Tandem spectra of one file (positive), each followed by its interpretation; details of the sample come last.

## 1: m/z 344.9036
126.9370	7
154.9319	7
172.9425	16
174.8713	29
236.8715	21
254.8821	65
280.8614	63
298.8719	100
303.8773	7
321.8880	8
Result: Reads as inorganic or metal-containing ion. Estimated probability 0.80.

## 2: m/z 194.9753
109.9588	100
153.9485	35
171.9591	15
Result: Reads as inorganic or metal-containing ion. Estimated probability 0.80.

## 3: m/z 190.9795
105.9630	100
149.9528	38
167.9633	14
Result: Reads as inorganic or metal-containing ion. Estimated probability 0.80.

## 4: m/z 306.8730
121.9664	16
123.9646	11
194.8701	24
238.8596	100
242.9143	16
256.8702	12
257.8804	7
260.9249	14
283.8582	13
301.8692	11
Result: Reads as inorganic or metal-containing ion. Estimated probability 0.80.

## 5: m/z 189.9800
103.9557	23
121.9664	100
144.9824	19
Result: Reads as inorganic or metal-containing ion. Estimated probability 0.80.

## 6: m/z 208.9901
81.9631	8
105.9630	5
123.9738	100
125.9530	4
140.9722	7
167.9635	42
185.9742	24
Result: Reads as inorganic or metal-containing ion. Estimated probability 0.80.

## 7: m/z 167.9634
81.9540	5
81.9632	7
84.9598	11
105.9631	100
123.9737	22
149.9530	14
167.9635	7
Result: Reads as inorganic or metal-containing ion. Estimated probability 0.80.

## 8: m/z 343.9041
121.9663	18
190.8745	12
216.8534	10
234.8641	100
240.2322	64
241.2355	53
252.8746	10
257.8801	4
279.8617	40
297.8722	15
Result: Reads as inorganic or metal-containing ion. Estimated probability 0.80.

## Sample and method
Instrument: Q Exactive
Study design: Sponge extracts were analyzed by LC-MS in positive mode to look for halogenated metabolites. Samples were run without metal infusion and with post-column infusion of calcium, vanadium and magnesium or of iron, copper and zinc to detect metal adducts.
Run type: blank
Method: positive mode, Fe/Cu/Zn infusion
Dataset: 06102022 QE pos-mode
Tags: sponge, metal, halogen
Repository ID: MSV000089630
